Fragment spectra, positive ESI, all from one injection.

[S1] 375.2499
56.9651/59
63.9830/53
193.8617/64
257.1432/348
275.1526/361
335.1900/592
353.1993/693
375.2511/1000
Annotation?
Tentative composition C21H36NaO4+. This ion alone may not settle the call. Some main peaks are unassigned, so the spectrum may be mixed. Eluted at 6.7 min.

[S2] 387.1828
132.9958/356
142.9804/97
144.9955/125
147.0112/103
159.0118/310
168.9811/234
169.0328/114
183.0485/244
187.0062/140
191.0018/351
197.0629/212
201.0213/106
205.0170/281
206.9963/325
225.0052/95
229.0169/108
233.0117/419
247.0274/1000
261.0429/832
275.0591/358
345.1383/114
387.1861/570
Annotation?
Tentative formulas, best first: C19H31O6S+ (score 0.25, explains 87%). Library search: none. Eluted at 7.1 min.

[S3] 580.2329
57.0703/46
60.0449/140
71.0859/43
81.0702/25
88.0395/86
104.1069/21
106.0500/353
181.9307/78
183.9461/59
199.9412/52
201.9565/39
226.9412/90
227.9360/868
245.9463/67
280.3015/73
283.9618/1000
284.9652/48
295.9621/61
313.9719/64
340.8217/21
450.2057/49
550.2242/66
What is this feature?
By mass alone: 106.0500 C3H8NO3+, 88.0395 C3H6NO2+, 60.0449 C2H6NO+. No formula scored well. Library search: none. Eluted at 6.9 min.

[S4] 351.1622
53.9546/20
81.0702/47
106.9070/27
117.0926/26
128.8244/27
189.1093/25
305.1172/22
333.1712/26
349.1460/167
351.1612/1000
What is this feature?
Tentative composition C19H27O4S+. Eluted at 6.6 min.

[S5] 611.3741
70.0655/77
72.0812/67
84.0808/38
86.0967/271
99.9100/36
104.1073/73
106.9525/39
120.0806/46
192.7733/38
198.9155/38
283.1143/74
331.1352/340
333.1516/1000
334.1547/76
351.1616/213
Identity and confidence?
Tentative composition C29H57NO10P+. The selected precursor is its M+1 isotope peak. Eluted at 6.4 min.

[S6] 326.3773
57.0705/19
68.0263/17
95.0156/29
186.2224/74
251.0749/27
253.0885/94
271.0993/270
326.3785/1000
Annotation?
Tentative composition C22H48N+. Eluted at 7.2 min.

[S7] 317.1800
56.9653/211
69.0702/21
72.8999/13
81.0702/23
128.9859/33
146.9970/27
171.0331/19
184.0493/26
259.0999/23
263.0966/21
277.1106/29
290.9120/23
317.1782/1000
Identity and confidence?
By mass alone: 81.0702 C6H9+, 69.0702 C5H9+. No formula scored well. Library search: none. Eluted at 6.4 min.

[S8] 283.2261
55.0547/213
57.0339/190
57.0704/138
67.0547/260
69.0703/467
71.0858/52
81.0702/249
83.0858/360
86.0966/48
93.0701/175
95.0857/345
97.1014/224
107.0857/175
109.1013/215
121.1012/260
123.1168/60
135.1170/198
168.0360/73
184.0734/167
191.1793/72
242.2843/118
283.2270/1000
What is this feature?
By mass alone: 135.1170 C10H15+, 123.1168 C9H15+, 121.1012 C9H13+, 109.1013 C8H13+, 107.0857 C8H11+, 97.1014 C7H13+, 95.0857 C7H11+, 93.0701 C7H9+, 83.0858 C6H11+, 81.0702 C6H9+, 71.0858 C5H11+, 69.0703 C5H9+, 67.0547 C5H7+, 57.0704 C4H9+, 57.0339 C3H5O+, 55.0547 C4H7+. No formula scored well. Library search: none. Eluted at 6.4 min.

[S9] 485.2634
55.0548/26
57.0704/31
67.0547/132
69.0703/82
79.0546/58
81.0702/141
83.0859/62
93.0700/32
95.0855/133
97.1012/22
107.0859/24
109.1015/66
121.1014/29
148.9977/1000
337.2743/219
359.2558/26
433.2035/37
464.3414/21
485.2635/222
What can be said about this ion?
[M+Na]+ of C23H43O7P; a weak lead is CCCCCC=CCC=CCCCCCCCC(=O)OCC(O)COP(=O)(O)OCC or something close to it. Eluted at 7.0 min.
Annotated peaks: 485.2635 C23H43NaO7P+ (precursor); 337.2743 C21H37O3+; 148.9977 C2H7NaO4P+; 109.1015 C8H13+; 95.0855 C7H11+; 83.0859 C6H11+; 81.0702 C6H9+; 79.0546 C6H7+; 69.0703 C5H9+; 67.0547 C5H7+
Possible structures for C23H43O7P [M+Na]+ (probability): CCCCCC=CCC=CCCCCCCCC(=O)OCC(O)COP(=O)(O)OCC (0.38); CCCCCC=CCC=CCCCCCCCC(=O)OCC(O)COP(=O)(OC)OC (in silico) (0.08); not listed (0.54)

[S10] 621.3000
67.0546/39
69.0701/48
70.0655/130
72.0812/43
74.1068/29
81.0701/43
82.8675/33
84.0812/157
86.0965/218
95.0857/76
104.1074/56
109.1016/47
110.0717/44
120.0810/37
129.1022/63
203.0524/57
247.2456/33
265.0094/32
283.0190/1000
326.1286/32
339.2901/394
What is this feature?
By mass alone: 129.1022 C6H13N2O+, 104.1074 C5H14NO+, 95.0857 C7H11+, 86.0965 C5H12N+, 84.0812 C5H10N+, 70.0655 C4H8N+. Commonly read as 86.0965 (leucine or isoleucine immonium), 84.0812 (lysine or pipecolate immonium), though other structures fit. No formula scored well. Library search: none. Eluted at 6.3 min.

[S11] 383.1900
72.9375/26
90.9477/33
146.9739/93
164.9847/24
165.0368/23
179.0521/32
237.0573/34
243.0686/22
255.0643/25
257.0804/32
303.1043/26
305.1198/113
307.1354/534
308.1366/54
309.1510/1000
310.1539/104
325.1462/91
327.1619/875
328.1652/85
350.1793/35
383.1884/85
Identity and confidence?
Reads as iron adduct ion (FeC14H37N3O3S+). Eluted at 7.1 min.

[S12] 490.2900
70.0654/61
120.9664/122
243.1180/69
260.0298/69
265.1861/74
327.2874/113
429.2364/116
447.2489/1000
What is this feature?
A weak lead: LPE 17:0, C22H46NO7P, [M+Na]+. Eluted at 6.5 min.
Annotated peaks: 447.2489 C20H41NaO7P+ loss of C2H5N; 70.0654 C4H8N+

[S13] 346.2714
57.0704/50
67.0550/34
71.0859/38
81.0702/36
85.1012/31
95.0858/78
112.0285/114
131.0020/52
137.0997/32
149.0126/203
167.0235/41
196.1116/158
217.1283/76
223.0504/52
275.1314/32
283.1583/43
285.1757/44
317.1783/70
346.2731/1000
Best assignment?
Composition C20H37NNaO2+; not identified further. This ion alone may not settle the call. Eluted at 7.0 min.

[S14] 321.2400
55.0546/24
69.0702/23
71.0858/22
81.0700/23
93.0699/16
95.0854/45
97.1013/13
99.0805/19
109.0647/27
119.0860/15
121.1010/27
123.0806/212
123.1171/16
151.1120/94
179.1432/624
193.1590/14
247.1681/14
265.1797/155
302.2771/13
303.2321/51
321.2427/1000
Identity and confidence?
By mass alone: 95.0854 C7H11+. Tentative formulas, best first: C18H34NaO3+ (score 0.12, explains 83%). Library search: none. Eluted at 6.4 min.

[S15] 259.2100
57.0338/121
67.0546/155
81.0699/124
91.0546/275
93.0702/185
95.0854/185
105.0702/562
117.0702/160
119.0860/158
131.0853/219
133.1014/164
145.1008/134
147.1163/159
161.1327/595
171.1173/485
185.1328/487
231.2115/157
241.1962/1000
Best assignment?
By mass alone: 57.0338 C3H5O+. No formula scored well. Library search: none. Eluted at 6.6 min.

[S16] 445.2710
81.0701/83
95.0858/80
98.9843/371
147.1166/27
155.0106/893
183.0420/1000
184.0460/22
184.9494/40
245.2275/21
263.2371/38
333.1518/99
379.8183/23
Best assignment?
Tentative formulas, best first: C23H42O6P+ (score 0.71, explains 74%); C25H42KO4+ (score 0.12, explains 74%); C28H38NaO3+ (score 0.11, explains 74%). The first would be C23H41O6P as [M+H]+. If C23H42O6P+: peaks explained: 183.0420 C5H12O5P+, 155.0106 C3H8O5P+, 98.9843 H4O4P+, 95.0858 C7H11+, 81.0701 C6H9+. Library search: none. Eluted at 7.0 min.

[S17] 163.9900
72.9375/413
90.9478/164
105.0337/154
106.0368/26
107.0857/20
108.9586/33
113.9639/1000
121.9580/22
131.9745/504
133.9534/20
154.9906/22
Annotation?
Reads as inorganic or metal-containing ion. Eluted at 6.8 min.

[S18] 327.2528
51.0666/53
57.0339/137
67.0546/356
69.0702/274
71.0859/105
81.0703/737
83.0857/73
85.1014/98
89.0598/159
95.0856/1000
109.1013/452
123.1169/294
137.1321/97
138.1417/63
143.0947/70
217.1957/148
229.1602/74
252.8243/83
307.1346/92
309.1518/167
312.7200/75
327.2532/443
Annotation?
C19H35O4+; most likely C19H34O4 as [M+H]+. No structure assigned. Eluted at 6.2 min.
Annotated peaks: 327.2532 C19H35O4+ (precursor); 217.1957 C16H25+; 137.1321 C10H17+; 123.1169 C9H15+; 109.1013 C8H13+; 95.0856 C7H11+; 85.1014 C6H13+; 83.0857 C6H11+; 81.0703 C6H9+; 71.0859 C5H11+; 69.0702 C5H9+; 67.0546 C5H7+; 57.0339 C3H5O+

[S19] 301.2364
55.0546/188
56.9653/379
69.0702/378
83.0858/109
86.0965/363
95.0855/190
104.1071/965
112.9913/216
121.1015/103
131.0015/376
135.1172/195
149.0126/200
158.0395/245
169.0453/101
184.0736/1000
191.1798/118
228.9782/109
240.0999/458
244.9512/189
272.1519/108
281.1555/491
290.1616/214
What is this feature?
By mass alone: 95.0855 C7H11+, 86.0965 C5H12N+, 83.0858 C6H11+, 69.0702 C5H9+, 55.0546 C4H7+. No formula scored well. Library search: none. Eluted at 6.4 min.

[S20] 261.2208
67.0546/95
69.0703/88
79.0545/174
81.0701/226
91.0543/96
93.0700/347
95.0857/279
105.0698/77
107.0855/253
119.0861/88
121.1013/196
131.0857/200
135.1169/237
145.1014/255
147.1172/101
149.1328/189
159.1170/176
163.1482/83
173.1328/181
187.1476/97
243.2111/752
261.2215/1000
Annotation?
A weak lead: FA 18:3, C18H30O2, [M+H-H2O]+. Eluted at 6.4 min.
Annotated peaks: 261.2215 C18H29O+ (precursor); 243.2111 C18H27+ loss of H2O; 187.1476 C14H19+ loss of C4H10O; 173.1328 C13H17+ loss of C5H12O; 163.1482 C12H19+ loss of C6H10O; 159.1170 C12H15+; 149.1328 C11H17+; 147.1172 C11H15+; 145.1014 C11H13+; 135.1169 C10H15+; 131.0857 C10H11+; 121.1013 C9H13+; 119.0861 C9H11+; 107.0855 C8H11+; 105.0698 C8H9+; 95.0857 C7H11+; 93.0700 C7H9+; 91.0543 C7H7+; 81.0701 C6H9+; 79.0545 C6H7+; 69.0703 C5H9+; 67.0546 C5H7+

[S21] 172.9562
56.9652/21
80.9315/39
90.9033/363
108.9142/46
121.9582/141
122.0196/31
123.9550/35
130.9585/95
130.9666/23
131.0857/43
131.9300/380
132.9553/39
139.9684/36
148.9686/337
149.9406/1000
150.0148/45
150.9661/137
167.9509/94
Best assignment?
Reads as inorganic or metal-containing ion. Eluted at 6.6 min.

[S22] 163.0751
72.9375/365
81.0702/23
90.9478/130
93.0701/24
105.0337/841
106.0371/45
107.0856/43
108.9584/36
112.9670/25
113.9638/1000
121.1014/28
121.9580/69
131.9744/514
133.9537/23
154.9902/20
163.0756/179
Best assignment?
Composition C10H11O2+; not identified further. Some main peaks are unassigned, so the spectrum may be mixed. Eluted at 6.5 min.

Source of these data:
Organism: Mus musculus
Acquired on: Q Exactive
Method: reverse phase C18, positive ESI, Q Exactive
Extract: methanol-water (1:1)
Material: ileum
Dataset: ABX 3D Mouse Plates 1-16
Keywords: 3DMouse
Repository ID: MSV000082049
